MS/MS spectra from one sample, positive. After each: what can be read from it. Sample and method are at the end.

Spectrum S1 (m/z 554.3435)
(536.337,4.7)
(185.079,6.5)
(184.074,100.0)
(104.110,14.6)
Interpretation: Likely formula C26H52NO9P ([M+H]+, ion C26H53NO9P+). Estimated probability 0.96. Retention time: 4.3 min.
Possible structures for C26H52NO9P [M+H]+ (probability): CC(=O)OC(COCCCCCCCCCCCCCCCC(=O)O)COP(=O)([O-])OCC[N+](C)(C)C: 0.09; other: 0.91
Peak formulas, by exact mass: 536.337 = C26H51NO8P+

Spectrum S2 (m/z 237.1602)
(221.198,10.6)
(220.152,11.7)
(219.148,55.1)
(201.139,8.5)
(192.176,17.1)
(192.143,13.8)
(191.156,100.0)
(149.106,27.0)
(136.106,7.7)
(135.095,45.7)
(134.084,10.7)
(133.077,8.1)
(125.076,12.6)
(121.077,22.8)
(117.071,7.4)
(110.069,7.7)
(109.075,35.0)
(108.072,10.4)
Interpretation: Tentative composition C13H21N2O2+. Retention time: 4.1 min.

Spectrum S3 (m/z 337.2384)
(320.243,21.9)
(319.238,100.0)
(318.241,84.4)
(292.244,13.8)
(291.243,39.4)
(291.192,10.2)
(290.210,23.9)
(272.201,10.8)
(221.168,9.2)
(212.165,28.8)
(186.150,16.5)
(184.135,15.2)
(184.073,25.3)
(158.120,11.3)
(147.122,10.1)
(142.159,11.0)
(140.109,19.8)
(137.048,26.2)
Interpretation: Small ions: 147.122 C5H15N4O+, 142.159 C9H20N+. Retention time: 4.6 min.

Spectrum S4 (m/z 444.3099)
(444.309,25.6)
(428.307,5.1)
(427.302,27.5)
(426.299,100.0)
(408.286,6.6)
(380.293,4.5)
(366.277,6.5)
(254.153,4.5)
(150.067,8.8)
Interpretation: Likely formula C27H41NO4 ([M+H]+, ion C27H42NO4+). Estimated probability 0.79. Retention time: 4.8 min.
Peak formulas, by exact mass: 254.153 = C17H20NO+; 366.277 = C25H36NO+; 380.293 = C26H38NO+; 408.286 = C27H38NO2+; 426.299 = C27H40NO3+; 444.309 = precursor

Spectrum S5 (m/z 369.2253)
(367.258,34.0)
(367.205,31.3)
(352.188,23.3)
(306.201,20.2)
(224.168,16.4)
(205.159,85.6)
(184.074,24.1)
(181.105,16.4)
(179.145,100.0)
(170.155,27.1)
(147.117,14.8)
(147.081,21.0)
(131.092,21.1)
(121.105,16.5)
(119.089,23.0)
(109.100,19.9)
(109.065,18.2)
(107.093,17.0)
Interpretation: Tentative composition C20H33O6+. Some main peaks are unassigned, so the spectrum may be mixed. Retention time: 4.2 min.

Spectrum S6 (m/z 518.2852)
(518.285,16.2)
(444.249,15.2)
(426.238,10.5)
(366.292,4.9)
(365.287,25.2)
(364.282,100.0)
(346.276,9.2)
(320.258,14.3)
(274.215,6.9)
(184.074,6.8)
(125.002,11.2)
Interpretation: Tentative composition C26H45O8S+. What was isolated is the M+1 isotope of that ion. Estimated probability 0.74. Retention time: 4.2 min.

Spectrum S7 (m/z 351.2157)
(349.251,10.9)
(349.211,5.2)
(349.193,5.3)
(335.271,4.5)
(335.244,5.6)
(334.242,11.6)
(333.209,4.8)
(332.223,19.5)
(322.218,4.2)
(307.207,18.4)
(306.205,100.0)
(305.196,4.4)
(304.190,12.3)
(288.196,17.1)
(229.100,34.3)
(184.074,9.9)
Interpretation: Ion formula C20H31O5+; adduct and structure open. A better scan would help confirm this. Some main peaks are unassigned, so the spectrum may be mixed. Retention time: 4.2 min.

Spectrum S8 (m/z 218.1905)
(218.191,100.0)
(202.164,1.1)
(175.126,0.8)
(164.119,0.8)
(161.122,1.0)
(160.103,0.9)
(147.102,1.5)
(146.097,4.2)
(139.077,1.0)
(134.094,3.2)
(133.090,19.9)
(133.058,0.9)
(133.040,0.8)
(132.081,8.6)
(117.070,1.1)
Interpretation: Likely formula C15H23N ([M+H]+, ion C15H24N+). Estimated probability 0.80. Retention time: 4.1 min.
Peak formulas, by exact mass: 117.070 = C9H9+; 132.081 = C9H10N+; 146.097 = C10H12N+; 218.191 = precursor

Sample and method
Source given for the study: animalia
Mass spectrometer: maXis
Preparation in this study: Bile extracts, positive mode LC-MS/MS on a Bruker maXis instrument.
Material: bile
Method: positive mode LC-MS/MS, maXis
Data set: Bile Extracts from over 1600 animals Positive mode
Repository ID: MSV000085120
